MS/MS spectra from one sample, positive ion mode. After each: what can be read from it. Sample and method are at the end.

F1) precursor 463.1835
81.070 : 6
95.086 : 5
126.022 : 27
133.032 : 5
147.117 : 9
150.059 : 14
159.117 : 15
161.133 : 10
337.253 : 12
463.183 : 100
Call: [M+Na]+ of C24H28N2O6, probably Diferuloyl putrescine, COc1cc(C=CC(=O)NCCCCNC(=O)C=Cc2ccc(O)c(OC)c2)ccc1O. Another ion of the same compound would help confirm this. Retention 3.7 min.
Fragment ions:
  81.070 C6H9+
  95.086 C7H11+
  147.117 C11H15+
  159.117 C12H15+
  161.133 C12H17+
  463.183 precursor

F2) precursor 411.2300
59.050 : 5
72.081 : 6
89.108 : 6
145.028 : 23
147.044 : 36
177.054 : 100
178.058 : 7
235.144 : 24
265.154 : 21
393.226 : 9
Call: Tentative composition C24H36KO3+. Another ion of the same compound would help confirm this. Retention 3.7 min.
Fragment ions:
  59.050 C3H7O+
  145.028 C9H5O2+
  147.044 C9H7O2+
  177.054 C10H9O3+

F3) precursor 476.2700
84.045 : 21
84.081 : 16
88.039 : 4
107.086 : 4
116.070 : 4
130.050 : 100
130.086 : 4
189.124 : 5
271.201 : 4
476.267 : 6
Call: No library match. Formula: undetermined. By mass alone: 130.050 C5H8NO3+, 84.081 C5H10N+, 84.045 C4H6NO+. Possible markers: 84.081 (lysine or pipecolate immonium), 84.045 (glutamate or glutamine fragment). Retention 3.7 min.

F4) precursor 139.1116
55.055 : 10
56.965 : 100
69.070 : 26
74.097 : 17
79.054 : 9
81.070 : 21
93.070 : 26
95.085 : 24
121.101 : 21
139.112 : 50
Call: Composition C9H15O+; not identified further. Retention 3.7 min.
Fragment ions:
  55.055 C4H7+
  69.070 C5H9+
  79.054 C6H7+
  81.070 C6H9+
  93.070 C7H9+
  95.085 C7H11+
  121.101 C9H13+
  139.112 precursor
Possible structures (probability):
  7% Trans,cis-2,6-Nonadienal, CCC=CCCC=CC=O as [M+H]+
  5% 4-Hydroxynonenal, CCCCCC(O)C=CC=O as [M+H-H2O]+
  3% 2-prop-2-enylcyclohexan-1-one, C=CCC1CCCCC1=O as [M+H]+
  85% other

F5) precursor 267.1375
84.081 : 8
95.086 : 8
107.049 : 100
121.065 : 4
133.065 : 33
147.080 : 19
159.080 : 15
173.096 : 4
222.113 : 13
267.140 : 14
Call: Ion C18H19O2+, likely [M+H]+ of C18H18O2; structure open. Retention 3.7 min.
Fragment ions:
  95.086 C7H11+
  107.049 C7H7O+
  121.065 C8H9O+
  133.065 C9H9O+
  147.080 C10H11O+
  159.080 C11H11O+
  173.096 C12H13O+
  267.140 precursor
Possible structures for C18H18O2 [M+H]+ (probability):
  8% 4b,5,6,10b,11,12-hexahydrochrysene-2,8-diol, Oc1ccc2c(c1)CCC1c3ccc(O)cc3CCC21
  5% Oc1ccc2c(c1)CCC1(C2)Cc2ccc(O)cc2C1
  4% Oc1ccc2c(c1)CC1(CC2)Cc2ccc(O)cc2C1
  83% other

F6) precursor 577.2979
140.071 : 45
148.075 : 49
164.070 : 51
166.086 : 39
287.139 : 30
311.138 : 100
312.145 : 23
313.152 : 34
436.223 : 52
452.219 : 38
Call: Tentative composition C32H41N4O6+. Retention 3.7 min.
Fragment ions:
  140.071 C7H10NO2+
  148.075 C9H10NO+
  164.070 C9H10NO2+
  166.086 C9H12NO2+
  287.139 C16H19N2O3+
  311.138 C18H19N2O3+
  312.145 C15H22NO6+
  436.223 C25H30N3O4+
  452.219 C25H30N3O5+

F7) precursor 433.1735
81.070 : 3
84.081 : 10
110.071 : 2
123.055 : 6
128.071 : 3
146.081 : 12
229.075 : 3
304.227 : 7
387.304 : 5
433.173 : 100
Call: Tentatively COc1cc(C=CC(=O)NCCCCNC(=O)C=Cc2ccc(O)cc2)ccc1O (C23H26N2O5, [M+Na]+). Another ion of the same compound would help confirm this. Retention 3.8 min.
Fragment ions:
  81.070 C6H9+
  84.081 C5H10N+
  123.055 C6H7N2O+
  128.071 C6H10NO2+
  146.081 C6H12NO3+
  229.075 C14H10N2Na+
  433.173 precursor

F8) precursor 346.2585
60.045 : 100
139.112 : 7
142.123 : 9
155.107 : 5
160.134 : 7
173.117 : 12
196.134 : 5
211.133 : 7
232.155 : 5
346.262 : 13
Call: Tentative composition C18H36NO5+. This scan alone may not settle the call. Retention 3.8 min.
Fragment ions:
  60.045 C2H6NO+
  139.112 C9H15O+
  142.123 C8H16NO+
  155.107 C9H15O2+
  160.134 C8H18NO2+
  173.117 C9H17O3+
  232.155 C11H22NO4+
  346.262 precursor

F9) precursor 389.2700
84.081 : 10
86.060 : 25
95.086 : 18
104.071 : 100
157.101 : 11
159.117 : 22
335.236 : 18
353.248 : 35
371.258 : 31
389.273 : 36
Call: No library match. Formula: undetermined. By mass alone: 159.117 C12H15+, 157.101 C12H13+, 104.071 C4H10NO2+, 95.086 C7H11+, 86.060 C4H8NO+, 84.081 C5H10N+. Retention 3.8 min.

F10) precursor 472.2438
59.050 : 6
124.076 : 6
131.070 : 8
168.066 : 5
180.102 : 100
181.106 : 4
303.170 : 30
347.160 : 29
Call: Tentative composition C25H34N3O6+. Another ion of the same compound would help confirm this. Retention 3.8 min.
Fragment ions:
  59.050 C3H7O+
  124.076 C7H10NO+
  131.070 C6H11O3+
  168.066 C8H10NO3+
  180.102 C10H14NO2+
  303.170 C17H23N2O3+
  347.160 C18H23N2O5+

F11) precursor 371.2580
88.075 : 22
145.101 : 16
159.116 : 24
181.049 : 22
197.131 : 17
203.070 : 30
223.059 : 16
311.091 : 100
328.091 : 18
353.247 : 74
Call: Tentative composition C24H35O3+. Retention 3.8 min.

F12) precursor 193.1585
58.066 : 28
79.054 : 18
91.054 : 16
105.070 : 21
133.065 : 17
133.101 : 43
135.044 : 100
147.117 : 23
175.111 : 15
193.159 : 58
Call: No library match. Formula: undetermined. Precursor loses C2H6O to 147.117. By mass alone: 147.117 C11H15+, 133.101 C10H13+, 105.070 C8H9+, 91.054 C7H7+, 79.054 C6H7+. Possible markers: 91.054 (benzyl or tropylium). Retention 3.8 min.

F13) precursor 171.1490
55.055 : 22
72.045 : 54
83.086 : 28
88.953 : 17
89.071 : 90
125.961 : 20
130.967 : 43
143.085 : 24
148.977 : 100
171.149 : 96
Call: Tentative composition C9H19N2O+. Retention 3.8 min.

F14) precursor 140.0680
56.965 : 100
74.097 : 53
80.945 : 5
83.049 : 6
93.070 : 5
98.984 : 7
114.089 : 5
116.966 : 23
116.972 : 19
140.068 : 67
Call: Tentative composition C5H11NNaO2+. The call may need more than this one scan. Some main peaks are unassigned, so the spectrum may be mixed. Retention 3.8 min.

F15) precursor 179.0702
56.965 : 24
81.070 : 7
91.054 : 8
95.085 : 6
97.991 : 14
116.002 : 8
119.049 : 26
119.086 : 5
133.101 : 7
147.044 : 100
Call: Tentatively Methyl 4-hydroxycinnamate, COC(=O)C=Cc1ccc(O)cc1 (C10H10O3, [M+H]+). Retention 3.8 min.
Fragment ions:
  81.070 C6H9+
  91.054 C7H7+
  95.085 C7H11+
  119.049 C8H7O+
  147.044 C9H7O2+
Possible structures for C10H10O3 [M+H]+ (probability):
  63% Methyl 4-hydroxycinnamate, COC(=O)C=Cc1ccc(O)cc1
  4% methyl (2E)-3-(3-hydroxyphenyl)acrylate, COC(=O)C=Cc1cccc(O)c1
  33% other

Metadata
Sample origin: Mus musculus
MS platform: Q Exactive
Method: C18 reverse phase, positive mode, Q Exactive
Time: surgery
Extract: methanol-water (1:1)
Strain: C57BL/6N
Latitude and longitude as deposited: 42.06 N, 87.67 W
Sleep: sleep deprivation
Treatment: MV
Material: stool
Project: ONR Primary - Stool
